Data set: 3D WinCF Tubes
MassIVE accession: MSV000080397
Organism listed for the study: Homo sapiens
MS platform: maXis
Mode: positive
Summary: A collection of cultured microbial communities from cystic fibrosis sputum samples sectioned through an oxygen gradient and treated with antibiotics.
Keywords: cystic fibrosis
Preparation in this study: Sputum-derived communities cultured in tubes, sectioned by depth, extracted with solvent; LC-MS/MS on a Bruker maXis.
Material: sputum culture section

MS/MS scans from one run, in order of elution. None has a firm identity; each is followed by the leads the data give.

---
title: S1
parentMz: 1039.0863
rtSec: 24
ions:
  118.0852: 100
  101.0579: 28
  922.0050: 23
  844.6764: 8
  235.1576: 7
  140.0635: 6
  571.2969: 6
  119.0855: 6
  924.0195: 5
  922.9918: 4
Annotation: Small ions: 119.0855 C9H11+, 118.0852 C5H12NO2+.

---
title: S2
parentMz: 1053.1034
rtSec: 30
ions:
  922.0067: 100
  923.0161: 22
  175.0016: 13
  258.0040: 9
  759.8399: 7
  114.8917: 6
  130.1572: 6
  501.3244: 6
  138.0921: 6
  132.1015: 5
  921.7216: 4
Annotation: Small ions: 138.0921 C8H12NO+, 130.1572 C8H20N+.

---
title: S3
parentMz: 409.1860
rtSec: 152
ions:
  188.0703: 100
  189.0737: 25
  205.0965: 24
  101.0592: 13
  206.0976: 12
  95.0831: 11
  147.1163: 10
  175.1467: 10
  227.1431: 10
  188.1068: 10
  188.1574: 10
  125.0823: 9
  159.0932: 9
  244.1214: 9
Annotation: Best ion formula, uncertain: C22H25N4O4+.
Peak formulas, by exact mass: 101.0592 C5H9O2+ | 125.0823 C5H9N4+ | 147.1163 C11H15+ | 175.1467 C13H19+ | 188.0703 C11H10NO2+ | 188.1068 C12H14NO+ | 205.0965 C11H13N2O2+ | 227.1431 C16H19O+

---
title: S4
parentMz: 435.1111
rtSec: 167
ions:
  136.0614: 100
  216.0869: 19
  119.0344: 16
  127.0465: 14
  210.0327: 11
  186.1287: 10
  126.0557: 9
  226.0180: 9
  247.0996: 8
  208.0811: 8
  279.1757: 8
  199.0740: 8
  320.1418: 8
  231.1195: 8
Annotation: Small ions: 126.0557 C6H8NO2+.

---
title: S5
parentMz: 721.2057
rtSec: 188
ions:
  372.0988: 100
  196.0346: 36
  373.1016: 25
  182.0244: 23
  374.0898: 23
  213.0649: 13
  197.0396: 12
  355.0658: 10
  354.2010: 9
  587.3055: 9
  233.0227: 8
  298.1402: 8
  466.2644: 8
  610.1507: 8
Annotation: Best ion formula, uncertain: C32H38N6NaO8S2+. A better scan would help confirm this.

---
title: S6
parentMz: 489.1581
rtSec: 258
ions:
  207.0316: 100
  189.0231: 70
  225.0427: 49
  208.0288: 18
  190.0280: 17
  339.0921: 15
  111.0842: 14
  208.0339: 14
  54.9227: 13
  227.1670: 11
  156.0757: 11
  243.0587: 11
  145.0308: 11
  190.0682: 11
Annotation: Likely siloxane background ion. A better scan would help confirm this.

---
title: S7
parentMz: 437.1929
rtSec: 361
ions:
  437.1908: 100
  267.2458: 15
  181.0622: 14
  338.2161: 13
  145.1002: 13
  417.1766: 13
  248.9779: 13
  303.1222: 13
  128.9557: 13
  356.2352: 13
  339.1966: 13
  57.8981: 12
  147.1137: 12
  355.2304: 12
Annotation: Best ion formula, uncertain: C24H30NaO6+. A better scan would help confirm this.

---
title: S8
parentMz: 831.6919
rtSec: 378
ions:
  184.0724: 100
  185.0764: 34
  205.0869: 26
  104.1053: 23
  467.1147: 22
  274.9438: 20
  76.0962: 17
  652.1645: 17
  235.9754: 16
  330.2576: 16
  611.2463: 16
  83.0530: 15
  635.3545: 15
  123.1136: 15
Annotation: Tentatively the lipid SM 42:1;O3 (C47H95N2O7P, [M+H]+).

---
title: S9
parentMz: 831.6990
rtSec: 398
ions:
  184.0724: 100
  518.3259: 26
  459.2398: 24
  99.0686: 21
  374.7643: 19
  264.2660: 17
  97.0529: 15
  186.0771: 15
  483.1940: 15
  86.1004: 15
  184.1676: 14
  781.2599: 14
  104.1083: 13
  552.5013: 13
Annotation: Best ion formula, uncertain: C47H96N2O7P+. A better scan would help confirm this.

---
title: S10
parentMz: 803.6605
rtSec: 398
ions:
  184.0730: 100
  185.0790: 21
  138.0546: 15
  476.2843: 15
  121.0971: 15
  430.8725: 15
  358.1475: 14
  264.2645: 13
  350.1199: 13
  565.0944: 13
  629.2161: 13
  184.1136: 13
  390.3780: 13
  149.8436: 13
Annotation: Best ion formula, uncertain: C45H92N2O7P+. A better scan would help confirm this.

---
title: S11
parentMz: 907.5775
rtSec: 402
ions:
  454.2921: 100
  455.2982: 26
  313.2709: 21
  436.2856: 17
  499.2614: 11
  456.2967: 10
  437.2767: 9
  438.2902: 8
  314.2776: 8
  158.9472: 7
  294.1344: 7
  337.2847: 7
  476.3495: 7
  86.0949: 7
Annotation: Best ion formula, uncertain: C42H89N2O14P2+.
Peak formulas, by exact mass: 86.0949 C5H12N+ | 158.9472 C4O5P+ | 294.1344 C15H20NO5+ | 313.2709 C19H37O3+

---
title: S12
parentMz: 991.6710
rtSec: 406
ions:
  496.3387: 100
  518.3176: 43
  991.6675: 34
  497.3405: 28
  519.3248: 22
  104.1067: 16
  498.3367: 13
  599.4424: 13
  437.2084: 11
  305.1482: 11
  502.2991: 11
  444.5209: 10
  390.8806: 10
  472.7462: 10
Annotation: Ion formula C48H101N2O14P2+; adduct and structure open. A better scan would help confirm this.
Peak formulas, by exact mass: 104.1067 C5H14NO+ | 991.6675 C48H101N2O14P2+ precursor

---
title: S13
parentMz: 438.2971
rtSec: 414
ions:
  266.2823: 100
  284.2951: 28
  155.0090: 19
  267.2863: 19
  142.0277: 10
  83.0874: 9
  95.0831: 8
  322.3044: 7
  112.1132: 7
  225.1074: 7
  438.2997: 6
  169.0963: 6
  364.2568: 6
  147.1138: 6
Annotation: Probably LPE O-16:1, C21H44NO6P, as [M+H]+.
Peak formulas, by exact mass: 155.0090 C3H8O5P+ | 266.2823 C18H36N+ | 284.2951 C18H38NO+ | 364.2568 C18H39NO4P+ (loss of C3H6O2) | 438.2997 C21H45NO6P+ precursor

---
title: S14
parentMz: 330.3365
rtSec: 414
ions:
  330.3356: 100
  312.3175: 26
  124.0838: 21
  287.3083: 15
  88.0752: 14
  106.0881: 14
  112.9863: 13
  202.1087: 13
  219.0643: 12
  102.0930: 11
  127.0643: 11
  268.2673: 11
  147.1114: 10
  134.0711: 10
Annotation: Best ion formula, uncertain: C20H44NO2+. Much of the strong signal is not assigned to this ion.

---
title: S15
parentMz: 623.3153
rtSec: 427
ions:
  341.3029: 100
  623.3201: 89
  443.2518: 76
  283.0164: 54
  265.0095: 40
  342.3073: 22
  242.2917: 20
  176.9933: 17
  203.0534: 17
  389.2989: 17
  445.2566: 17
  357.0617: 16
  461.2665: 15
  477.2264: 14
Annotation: Tentatively the lipid LPI 18:0 (C27H53O12P, [M+Na]+).
Peak formulas, by exact mass: 341.3029 C21H41O3+ | 443.2518 C21H41NaO6P+ | 623.3201 C27H53NaO12P+ precursor
